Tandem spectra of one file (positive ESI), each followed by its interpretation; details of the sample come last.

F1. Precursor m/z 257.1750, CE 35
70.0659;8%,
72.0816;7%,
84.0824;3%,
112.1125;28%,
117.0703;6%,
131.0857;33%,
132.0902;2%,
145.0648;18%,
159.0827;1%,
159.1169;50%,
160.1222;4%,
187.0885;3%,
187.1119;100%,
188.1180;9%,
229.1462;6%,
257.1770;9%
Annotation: By mass alone: 112.1125 C7H14N+. Formula: undetermined. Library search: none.

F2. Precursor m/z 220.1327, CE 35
87.0451;4%,
90.9782;9%,
101.0612;11%,
120.0810;43% (C8H10N+),
160.1139;5%,
162.1295;6%,
178.1004;3%,
178.1227;100% (C11H16NO+ loss of C2H2O),
179.1287;13%,
220.1333;37% (precursor)
Annotation: Best ion formula, uncertain: C13H18NO2+.

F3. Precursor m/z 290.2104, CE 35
72.0816;48% (C4H10N+),
90.9773;13%,
107.0496;54% (C7H7O+),
121.0287;18% (C7H5O2+),
168.1748;39% (C11H22N+),
219.1379;14% (C14H19O2+ loss of C4H9N),
290.2116;100% (precursor)
Annotation: Likely formula C18H27NO2 ([M+H]+, ion C18H28NO2+).
Candidates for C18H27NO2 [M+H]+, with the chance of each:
- CCCCCCC(C(=O)c1ccc(O)cc1)N1CCCC1 (in silico) 0.13
- not listed 0.87

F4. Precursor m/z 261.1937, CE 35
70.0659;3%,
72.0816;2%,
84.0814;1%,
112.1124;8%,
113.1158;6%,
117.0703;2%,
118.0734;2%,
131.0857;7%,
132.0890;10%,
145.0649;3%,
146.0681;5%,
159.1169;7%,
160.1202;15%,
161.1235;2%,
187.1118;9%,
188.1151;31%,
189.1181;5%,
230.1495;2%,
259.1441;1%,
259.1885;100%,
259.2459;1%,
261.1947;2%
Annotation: By mass alone: 112.1124 C7H14N+. Formula: undetermined. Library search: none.

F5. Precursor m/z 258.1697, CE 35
70.0659;7% (C4H8N+),
72.0822;7%,
84.0816;5% (C5H10N+),
112.1125;30% (C7H14N+),
113.1171;3%,
117.0702;8% (C9H9+),
131.0857;43% (C10H11+),
132.0908;4%,
145.0668;20%,
146.0700;2%,
159.1169;57% (C12H15+ loss of CH9NO4),
160.1203;9%,
187.0885;5%,
187.1118;100% (C13H15O+ loss of H9NO3),
188.1152;17%,
229.1462;6%
Annotation: Best ion formula, uncertain: C13H24NO4+.

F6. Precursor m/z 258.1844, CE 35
70.0665;3%,
72.0818;3%,
84.0822;2%,
112.1125;16% (C7H14N+),
117.0703;5% (C9H9+),
131.0861;18% (C10H11+),
132.0907;2%,
145.0654;10% (C10H9O+),
146.0693;1%,
159.1169;24% (C12H15+ loss of C5H9NO),
160.1222;3%,
187.0887;1%,
187.1118;36% (C13H15O+ loss of C4H9N),
187.1147;6%,
188.1155;5%,
188.1175;2%,
229.1499;2%,
236.0489;2%,
258.1852;100% (precursor)
Annotation: [M+H]+ of C17H23NO, probably 1-(2,3-dihydro-1H-inden-5-yl)-2-pyrrolidin-1-ylbutan-1-one, CCC(C(=O)c1ccc2c(c1)CCC2)N1CCCC1.
Candidates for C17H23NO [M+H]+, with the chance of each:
- 1-(2,3-dihydro-1H-inden-5-yl)-2-pyrrolidin-1-ylbutan-1-one, CCC(C(=O)c1ccc2c(c1)CCC2)N1CCCC1 0.71
- not listed 0.29

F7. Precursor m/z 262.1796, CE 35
84.0814;100% (C5H10N+),
85.0856;8%,
90.9773;18%,
92.1154;1%,
262.1800;37% (precursor)
Annotation: Likely formula C16H23NO2 ([M+H]+, ion C16H24NO2+).

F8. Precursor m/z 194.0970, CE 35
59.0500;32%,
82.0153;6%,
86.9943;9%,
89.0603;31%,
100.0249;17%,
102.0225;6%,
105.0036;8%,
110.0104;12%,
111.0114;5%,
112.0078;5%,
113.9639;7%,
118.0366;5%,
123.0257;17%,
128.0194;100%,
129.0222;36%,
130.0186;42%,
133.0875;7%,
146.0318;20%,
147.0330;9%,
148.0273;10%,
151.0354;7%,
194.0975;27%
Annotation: Best ion formula, uncertain: C14H12N+. Possibly formed in the source. Some main peaks are unassigned, so the spectrum may be mixed.

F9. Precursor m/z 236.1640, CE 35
59.0503;5%,
101.0607;11% (C5H9O2+),
136.0570;3%,
147.0678;11% (C9H9NO+•),
151.0769;6%,
152.9485;3%,
161.0836;20% (C10H11NO+•),
162.0914;32% (C10H12NO+ loss of C4H10O),
162.0936;7%,
170.9580;15%,
170.9603;10%,
178.1041;4%,
194.0982;11%,
194.1188;6%,
204.1204;4%,
204.1380;24% (C13H18NO+ loss of CH4O),
206.1187;3%,
217.1104;8%,
221.1428;7%,
221.1592;3%,
236.1646;100% (precursor)
Annotation: Likely formula C14H21NO2 ([M+H]+, ion C14H22NO2+).

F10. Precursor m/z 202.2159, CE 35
100.1137;16%,
107.0869;10%,
109.0663;4%,
142.1590;100% (C9H20N+ loss of C3H8O),
143.1642;8%,
146.1547;4%,
149.0981;9%,
167.1066;25%,
184.2075;4%,
185.1201;8%,
202.2164;71% (precursor)
Annotation: Best ion formula, uncertain: C12H28NO+. The call may need more than this one scan.

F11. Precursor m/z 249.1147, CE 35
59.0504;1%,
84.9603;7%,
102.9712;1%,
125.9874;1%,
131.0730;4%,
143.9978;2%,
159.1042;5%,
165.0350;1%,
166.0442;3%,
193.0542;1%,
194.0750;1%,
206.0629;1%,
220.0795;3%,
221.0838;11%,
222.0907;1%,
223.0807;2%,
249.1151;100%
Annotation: Reads as iron adduct ion (FeC11H24NNa+).

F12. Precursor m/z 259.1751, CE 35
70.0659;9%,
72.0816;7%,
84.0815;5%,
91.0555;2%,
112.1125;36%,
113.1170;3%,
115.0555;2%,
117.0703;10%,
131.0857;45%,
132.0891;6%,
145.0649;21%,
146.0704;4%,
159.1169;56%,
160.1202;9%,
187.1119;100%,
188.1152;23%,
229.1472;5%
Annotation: By mass alone: 112.1125 C7H14N+. Formula: undetermined. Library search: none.

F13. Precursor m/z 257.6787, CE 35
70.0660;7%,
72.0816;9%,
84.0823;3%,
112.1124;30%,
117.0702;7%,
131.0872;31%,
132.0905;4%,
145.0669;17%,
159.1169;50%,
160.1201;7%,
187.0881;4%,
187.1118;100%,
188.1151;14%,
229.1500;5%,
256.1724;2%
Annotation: Formula: undetermined. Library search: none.

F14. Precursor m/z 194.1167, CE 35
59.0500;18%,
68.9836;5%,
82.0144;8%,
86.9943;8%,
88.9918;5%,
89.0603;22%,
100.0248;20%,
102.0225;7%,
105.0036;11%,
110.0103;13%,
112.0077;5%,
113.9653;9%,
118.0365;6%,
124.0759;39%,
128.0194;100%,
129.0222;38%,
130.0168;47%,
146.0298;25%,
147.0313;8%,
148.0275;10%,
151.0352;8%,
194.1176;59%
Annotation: Likely formula C11H15NO2 ([M+H]+, ion C11H16NO2+). Some main peaks are unassigned, so the spectrum may be mixed.

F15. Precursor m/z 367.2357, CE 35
105.0703;55% (C8H9+),
106.0743;5%,
134.0983;6%,
162.0936;10%,
188.1434;100% (C13H18N+),
189.1495;16%,
246.1526;6%,
367.2380;69% (precursor)
Annotation: Likely formula C23H30N2O2 ([M+H]+, ion C23H31N2O2+).

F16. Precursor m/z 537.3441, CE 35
280.1247;3%,
280.1379;5%,
280.1673;100% (C17H23NNaO+),
280.2055;1%,
281.1706;22%
Annotation: Tentatively 1-(2,3-dihydro-1H-inden-5-yl)-2-pyrrolidin-1-ylbutan-1-one, CCC(C(=O)c1ccc2c(c1)CCC2)N1CCCC1 (C17H23NO, [2M+Na]+). This ion alone may not settle the call.

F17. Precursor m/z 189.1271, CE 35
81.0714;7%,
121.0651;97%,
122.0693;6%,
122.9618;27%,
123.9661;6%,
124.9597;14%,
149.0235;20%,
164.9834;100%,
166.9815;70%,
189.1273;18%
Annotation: Mass differences fit C5H8 to 121.0651. By mass alone: 121.0651 C8H9O+. Formula: undetermined. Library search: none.

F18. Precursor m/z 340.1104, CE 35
109.0451;100% (C7H6F+),
213.0548;20% (C10H12ClNO2+•),
322.1005;37% (C17H18ClFNO2+ loss of H2O),
324.1025;5%
Annotation: Likely formula C17H19ClFNO3 ([M+H]+, ion C17H20ClFNO3+).
Candidates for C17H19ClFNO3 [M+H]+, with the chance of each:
- COc1cc(C(O)CNCc2ccccc2F)c(OC)cc1Cl (in silico) 0.15
- not listed 0.85

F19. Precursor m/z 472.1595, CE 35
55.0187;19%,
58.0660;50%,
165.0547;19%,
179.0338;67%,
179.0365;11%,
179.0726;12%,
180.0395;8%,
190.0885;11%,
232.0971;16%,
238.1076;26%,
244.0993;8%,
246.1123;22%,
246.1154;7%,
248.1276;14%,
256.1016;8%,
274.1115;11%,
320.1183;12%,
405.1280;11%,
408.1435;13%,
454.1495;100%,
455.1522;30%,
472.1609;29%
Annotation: Mass differences fit H2O to 454.1495, CH2O2 + H2O to 408.1435. Formula: undetermined. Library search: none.

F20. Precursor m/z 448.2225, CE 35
72.0816;100% (C4H10N+),
146.0621;5%,
172.0757;21% (C11H10NO+),
448.2236;23% (precursor)
Annotation: Best ion formula, uncertain: C26H30N3O4+.

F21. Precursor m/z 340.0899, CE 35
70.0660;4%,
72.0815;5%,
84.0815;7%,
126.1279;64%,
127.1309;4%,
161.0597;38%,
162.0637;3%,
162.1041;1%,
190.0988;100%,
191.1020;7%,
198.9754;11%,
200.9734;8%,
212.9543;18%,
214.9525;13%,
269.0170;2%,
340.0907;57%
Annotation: Formula candidates: C10H19N3O8P+ 0.58; C17H17ClF2NO2+ 0.34. If right, neutral C10H18N3O8P, [M+H]+. Assuming C10H19N3O8P+: fragments: 212.9543 C2H2N2O8P+, 198.9754 C2H4N2O7P+, 126.1279 C8H16N+, 84.0815 C5H10N+, 72.0815 C4H10N+, 70.0660 C4H8N+. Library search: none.

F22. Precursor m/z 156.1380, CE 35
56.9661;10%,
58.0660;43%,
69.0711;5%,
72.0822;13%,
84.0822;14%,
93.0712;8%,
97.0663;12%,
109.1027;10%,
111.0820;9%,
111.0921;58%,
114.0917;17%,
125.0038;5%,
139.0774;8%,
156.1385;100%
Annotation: Best ion formula, uncertain: C9H18NO+. The call may need more than this one scan.
